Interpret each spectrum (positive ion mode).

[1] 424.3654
97.1018:34 99.1175:34 133.0868:999 151.0975:86[C6H15O4+] 177.1134:171 195.1236:75[C8H19O5+] 239.1505:339[C10H23O6+] 257.2499:43 363.3120:33 407.3397:120[C22H47O6+]
Result: Likely Laureth-5, CCCCCCCCCCCCOCCOCCOCCOCCOCCO or a close isomer (C22H46O6, [M+NH4]+). Class: Organooxygen compounds. Confidence 0.76. Elutes at 7.7 min.
Candidates for C22H46O6 [M+NH4]+, with the chance of each: Laureth-5, CCCCCCCCCCCCOCCOCCOCCOCCOCCO 76%; not listed 24%

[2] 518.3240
104.1077:537[C5H14NO+] 146.9827:71[C2H5NaO4P+] 313.2758:41[C19H37O3+] 459.2511:999[C21H41NaO7P+] 518.3250:103[C24H50NNaO7P+ (precursor)]
Result: Likely the lipid LPC 16:0 (C24H50NO7P, [M+Na]+). Confidence 0.73. Elutes at 7.7 min.

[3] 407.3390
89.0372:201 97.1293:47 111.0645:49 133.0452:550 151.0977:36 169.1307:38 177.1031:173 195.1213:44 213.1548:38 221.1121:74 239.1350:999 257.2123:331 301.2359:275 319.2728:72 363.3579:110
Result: Composition C22H47O6+; not identified further. This scan alone may not settle the call. Some main peaks are unassigned, so the spectrum may be mixed. Elutes at 7.7 min.

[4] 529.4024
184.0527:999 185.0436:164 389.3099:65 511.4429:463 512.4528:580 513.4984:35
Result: Tentative composition C32H53N2O4+. This scan alone may not settle the call. Some main peaks are unassigned, so the spectrum may be mixed. Elutes at 7.8 min.

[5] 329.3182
115.0871:55[C5H11N2O+] 268.2649:999[C17H34NO+] 329.3199:162[C19H41N2O2+ (precursor)]
Result: Tentative composition C19H41N2O2+. Confidence 0.89. Elutes at 7.8 min.
Candidates for C19H40N2O2 [M+H]+, with the chance of each: N,N-dimethyl-3-(tetradecanoylamino)propan-1-amine oxide, CCCCCCCCCCCCCC(=O)NCCC[N+](C)(C)[O-] 20%; not listed 80%

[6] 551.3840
104.1076:536[C5H14NO+] 146.9827:72 184.0744:47[C10H11NNaO+] 346.3351:36 492.3105:999[C29H43NNaO4+] 551.3847:112[C32H52N2NaO4+ (precursor)]
Result: Tentative composition C32H52N2NaO4+. This ion alone may not settle the call. Confidence 0.72. Elutes at 7.8 min.

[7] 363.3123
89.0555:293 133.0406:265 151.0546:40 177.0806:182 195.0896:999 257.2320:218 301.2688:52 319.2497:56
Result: Composition C20H43O5+; not identified further. This scan alone may not settle the call. Some main peaks are unassigned, so the spectrum may be mixed. Elutes at 7.9 min.

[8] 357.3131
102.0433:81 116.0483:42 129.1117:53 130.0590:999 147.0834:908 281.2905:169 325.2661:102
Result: Composition C20H41N2O3+; not identified further. This scan alone may not settle the call. Some main peaks are unassigned, so the spectrum may be mixed. Elutes at 8.0 min.

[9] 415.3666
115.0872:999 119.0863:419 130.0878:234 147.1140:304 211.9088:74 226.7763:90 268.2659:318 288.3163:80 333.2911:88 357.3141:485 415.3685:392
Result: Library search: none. Tentative formulas, best first: C22H47N4O3+ 0.35. Small ions: 147.1140 C6H15N2O2+, 119.0863 C9H11+, 115.0872 C5H11N2O+. Elutes at 8.0 min.

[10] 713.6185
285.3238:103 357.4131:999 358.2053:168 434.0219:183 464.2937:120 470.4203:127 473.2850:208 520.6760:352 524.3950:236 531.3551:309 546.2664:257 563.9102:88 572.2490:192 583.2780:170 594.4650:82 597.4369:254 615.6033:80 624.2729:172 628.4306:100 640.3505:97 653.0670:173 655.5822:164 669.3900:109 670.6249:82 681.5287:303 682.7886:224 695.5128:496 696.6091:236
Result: Tentative composition C40H81N4O6+. This ion alone may not settle the call. Some main peaks are unassigned, so the spectrum may be mixed. Elutes at 8.1 min.

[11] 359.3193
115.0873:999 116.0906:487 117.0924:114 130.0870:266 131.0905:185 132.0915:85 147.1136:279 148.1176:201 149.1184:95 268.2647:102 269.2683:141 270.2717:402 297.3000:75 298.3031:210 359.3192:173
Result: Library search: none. No formula scored well. Small ions: 147.1136 C6H15N2O2+, 130.0870 C6H12NO2+, 115.0873 C5H11N2O+. Elutes at 8.1 min.

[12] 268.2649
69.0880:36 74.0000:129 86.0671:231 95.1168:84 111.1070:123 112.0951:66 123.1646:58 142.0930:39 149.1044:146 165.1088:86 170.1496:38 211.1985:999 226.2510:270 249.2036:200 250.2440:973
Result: Tentative composition C17H34NO+. This scan alone may not settle the call. Some main peaks are unassigned, so the spectrum may be mixed. Elutes at 8.1 min.

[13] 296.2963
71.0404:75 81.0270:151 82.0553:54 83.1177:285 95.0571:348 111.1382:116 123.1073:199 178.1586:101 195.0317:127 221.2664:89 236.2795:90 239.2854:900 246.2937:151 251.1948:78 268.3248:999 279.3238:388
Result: Tentative composition C19H38NO+. This scan alone may not settle the call. Some main peaks are unassigned, so the spectrum may be mixed. Elutes at 8.1 min.

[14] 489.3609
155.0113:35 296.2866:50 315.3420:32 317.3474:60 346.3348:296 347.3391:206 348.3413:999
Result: Tentative composition C30H49O5+. This scan alone may not settle the call. Confidence 0.90. Elutes at 8.1 min.
Candidates for C30H48O5 [M+H]+, with the chance of each: bayogenin, CC1(C)CCC2(C(=O)O)CCC3(C)C(=CCC4C5(C)CC(O)C(O)C(C)(CO)C5CCC43C)C2C1 11%; not listed 89%

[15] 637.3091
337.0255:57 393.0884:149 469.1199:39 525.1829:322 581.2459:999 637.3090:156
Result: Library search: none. Tentative formulas, best first: C28H46N4NaO11+ 0.39. Mass differences fit C4H8 to 581.2459. Elutes at 8.2 min.

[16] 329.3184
115.0873:74[C5H11N2O+] 240.2335:31 268.2652:999[C17H34NO+]
Result: Tentative composition C19H41N2O2+. Confidence 0.77. Elutes at 8.2 min.
Candidates for C19H40N2O2 [M+H]+, with the chance of each: N,N-dimethyl-3-(tetradecanoylamino)propan-1-amine oxide, CCCCCCCCCCCCCC(=O)NCCC[N+](C)(C)[O-] 20%; not listed 80%

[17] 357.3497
115.0873:57[C5H11N2O+] 296.2967:999[C19H38NO+] 357.3510:136[C21H45N2O2+ (precursor)]
Result: Likely formula C21H44N2O2 ([M+H]+, ion C21H45N2O2+). Confidence 0.85. Elutes at 8.3 min.
Candidates for C21H44N2O2 [M+H]+, with the chance of each: 3-(hexadecanoylamino)-N,N-dimethylpropan-1-amine oxide, CCCCCCCCCCCCCCCC(=O)NCCC[N+](C)(C)[O-] 15%; N-[3-(2-hydroxyethylamino)propyl]hexadecanamide, CCCCCCCCCCCCCCCC(=O)NCCCNCCO 7%; not listed 78%

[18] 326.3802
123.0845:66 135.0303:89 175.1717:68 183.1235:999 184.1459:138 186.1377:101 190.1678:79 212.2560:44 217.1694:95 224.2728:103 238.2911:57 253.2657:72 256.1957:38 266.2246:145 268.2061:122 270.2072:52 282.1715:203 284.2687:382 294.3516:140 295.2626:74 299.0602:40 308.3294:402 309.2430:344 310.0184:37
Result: Tentative composition C22H48N+. This scan alone may not settle the call. Some main peaks are unassigned, so the spectrum may be mixed. Elutes at 8.3 min.

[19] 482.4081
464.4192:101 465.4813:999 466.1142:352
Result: Composition C25H56NO7+; not identified further. This scan alone may not settle the call. Some main peaks are unassigned, so the spectrum may be mixed. Elutes at 8.3 min.

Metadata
Source: Homo sapiens
Mass spectrometer: LTQ Orbitrap Velos
Time: 48 h
Treatment: GFP plasmid
Material: cells
Strain: HEK293T
Title: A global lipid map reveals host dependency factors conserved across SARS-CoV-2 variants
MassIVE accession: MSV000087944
